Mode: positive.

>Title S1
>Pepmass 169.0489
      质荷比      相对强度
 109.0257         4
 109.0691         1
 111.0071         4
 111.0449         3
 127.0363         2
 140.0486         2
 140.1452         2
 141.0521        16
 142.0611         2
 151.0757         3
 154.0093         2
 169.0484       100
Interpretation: The ion is C8H9O4+. A better scan would help confirm this. Observed at 120 s.

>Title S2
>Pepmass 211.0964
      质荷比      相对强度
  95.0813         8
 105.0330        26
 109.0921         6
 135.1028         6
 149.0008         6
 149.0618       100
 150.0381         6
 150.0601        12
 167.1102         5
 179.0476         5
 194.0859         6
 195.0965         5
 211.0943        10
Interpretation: The ion is C11H15O4+. A better scan would help confirm this. Much of the strong signal is not assigned to this ion. Observed at 121 s.

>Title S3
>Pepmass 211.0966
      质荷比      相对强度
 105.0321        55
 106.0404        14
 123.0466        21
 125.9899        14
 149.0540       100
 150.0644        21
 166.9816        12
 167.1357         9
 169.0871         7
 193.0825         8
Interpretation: The ion is C11H15O4+. A better scan would help confirm this. Much of the strong signal is not assigned to this ion. Observed at 123 s.

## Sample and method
Sample origin: Homo sapiens
Mass spectrometer: maXis
Study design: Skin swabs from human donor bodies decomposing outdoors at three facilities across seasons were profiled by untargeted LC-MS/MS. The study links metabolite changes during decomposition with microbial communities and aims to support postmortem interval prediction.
Sample: clinical group: deceased; extract: 80% methanol; treatment: decomposition of donor body outdoors; material: skin swab; method: reverse phase C18, positive ESI, maXis II
Dataset: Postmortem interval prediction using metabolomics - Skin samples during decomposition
